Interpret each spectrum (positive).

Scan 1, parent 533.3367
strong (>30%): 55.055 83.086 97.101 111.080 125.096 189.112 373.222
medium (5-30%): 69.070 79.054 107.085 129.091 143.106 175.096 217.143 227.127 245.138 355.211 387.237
Small ions: 143.106 C8H15O2+, 129.091 C7H13O2+, 125.096 C8H13O+, 111.080 C7H11O+, 107.085 C8H11+, 97.101 C7H13+, 83.086 C6H11+, 79.054 C6H7+, 69.070 C5H9+, 55.055 C4H7+. Candidate ion formulas, none certain: C25H49N4O6S+, score 0.35. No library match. Elutes at 310 s.

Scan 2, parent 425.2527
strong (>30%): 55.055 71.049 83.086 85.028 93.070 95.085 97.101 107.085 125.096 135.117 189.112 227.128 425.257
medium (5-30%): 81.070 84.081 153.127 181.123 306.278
Small ions: 153.127 C10H17O+, 135.117 C10H15+, 125.096 C8H13O+, 107.085 C8H11+, 97.101 C7H13+, 95.085 C7H11+, 93.070 C7H9+, 85.028 C4H5O2+, 84.081 C5H10N+, 83.086 C6H11+, 81.070 C6H9+, 71.049 C4H7O+, 55.055 C4H7+. Commonly read as 84.081 (lysine or pipecolate immonium), though other structures fit. No confident formula. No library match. Elutes at 310 s.

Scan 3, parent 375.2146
strong (>30%): 375.214 [C22H31O5+ precursor]
medium (5-30%): 69.070 [C5H9+] 71.049 [C4H7O+] 81.070 [C6H9+] 83.086 [C6H11+] 89.060 95.086 [C7H11+] 97.101 [C7H13+] 99.044 [C5H7O2+] 107.085 [C8H11+] 109.065 [C7H9O+] 127.111 [C8H15O+] 133.086 163.112 [C11H15O+] 195.122 [C8H19O5+ (C14H12 lost)] 205.122 [C13H17O2+ (C9H14O3 lost)] 357.204 357.244
Best ion formula, uncertain: C22H31O5+. This scan alone may not settle the call. (p = 0.72). Elutes at 311 s.

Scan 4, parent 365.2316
strong (>30%): 81.070 [C6H9+] 95.085 [C7H11+] 107.085 [C8H11+] 109.101 [C8H13+] 291.194 [C18H27O3+ (C3H6O2 lost)] 365.231 [C21H33O5+ precursor]
medium (5-30%): 67.055 [C5H7+] 85.065 [C5H9O+] 93.070 [C7H9+] 95.049 [C6H7O+] 119.085 [C9H11+] 121.101 123.042 123.080 [C8H11O+] 145.101 [C11H13+] 147.117 [C11H15+] 159.117 [C12H15+] 171.138 [C10H19O2+ (C11H14O3 lost)]
Best ion formula, uncertain: C21H33O5+. This scan alone may not settle the call. (p = 0.84). Elutes at 311 s.

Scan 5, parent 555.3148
strong (>30%): 83.086 [C6H11+] 97.101 [C7H13+] 125.096 [C8H13O+] 189.112 [C9H17O4+] 227.128 [C12H19O4+] 555.313 [C27H48NaO10+ precursor]
medium (5-30%): 55.055 [C4H7+] 67.054 [C5H7+] 81.070 [C6H9+] 93.070 [C7H9+] 95.085 [C7H11+] 107.085 [C8H11+] 109.101 [C8H13+] 111.080 [C7H11O+] 211.094 [C9H16NaO4+] 245.138 [C12H21O5+] 367.208 [C18H32NaO6+ (C9H16O4 lost)] 395.204 [C19H32NaO7+ (C8H16O3 lost)]
Best ion formula, uncertain: C27H48NaO10+. Elutes at 311 s.

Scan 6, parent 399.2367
strong (>30%): 67.055 [C5H7+] 97.101 [C7H13+] 109.101 [C8H13+] 125.096 [C8H13O+] 189.112 [C9H17O4+] 399.234 [C21H35O7+ precursor]
medium (5-30%): 55.055 [C4H7+] 79.054 [C6H7+] 81.070 [C6H9+] 83.086 [C6H11+] 93.070 [C7H9+] 95.085 [C7H11+] 107.085 [C8H11+] 119.085 [C9H11+] 137.096 [C9H13O+] 155.106 [C9H15O2+] 173.117 [C9H17O3+] 227.127 [C12H19O4+ (C9H16O3 lost)]
Likely formula C21H34O7 ([M+H]+, ion C21H35O7+). This scan alone may not settle the call. (p = 0.78). Elutes at 313 s.

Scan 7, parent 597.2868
strong (>30%): 125.096 [C8H13O+] 211.094 [C9H16NaO4+] 227.127 [C12H19O4+] 409.181 597.287 [C28H46NaO12+ precursor]
medium (5-30%): 81.070 [C6H9+] 83.086 [C6H11+] 97.101 [C7H13+] 107.085 [C8H11+] 111.080 [C7H11O+] 123.081 [C8H11O+] 143.070 [C7H11O3+] 183.062 [C7H12NaO4+] 189.112 [C9H17O4+] 197.078 [C8H14NaO4+] 199.096 [C10H15O4+] 423.199 [C20H32NaO8+ (C8H14O4 lost)] 437.215
Best ion formula, uncertain: C28H46NaO12+. Elutes at 315 s.

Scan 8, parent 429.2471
strong (>30%): 83.086 [C6H11+] 97.101 [C7H13+] 125.096 [C8H13O+] 143.106 [C8H15O2+] 411.327
medium (5-30%): 55.055 [C4H7+] 67.055 [C5H7+] 69.070 [C5H9+] 81.070 [C6H9+] 93.070 [C7H9+] 95.085 [C7H11+] 107.086 [C8H11+] 109.101 [C8H13+] 111.080 [C7H11O+] 145.101 [C11H13+] 189.112 [C9H17O4+] 227.127 [C12H19O4+] 429.244 [C22H37O8+ precursor]
Likely formula C22H36O8 ([M+H]+, ion C22H37O8+). (p = 0.77). Elutes at 316 s.

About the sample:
Source given for the study: environmental samples
Instrument: Q Exactive
Method: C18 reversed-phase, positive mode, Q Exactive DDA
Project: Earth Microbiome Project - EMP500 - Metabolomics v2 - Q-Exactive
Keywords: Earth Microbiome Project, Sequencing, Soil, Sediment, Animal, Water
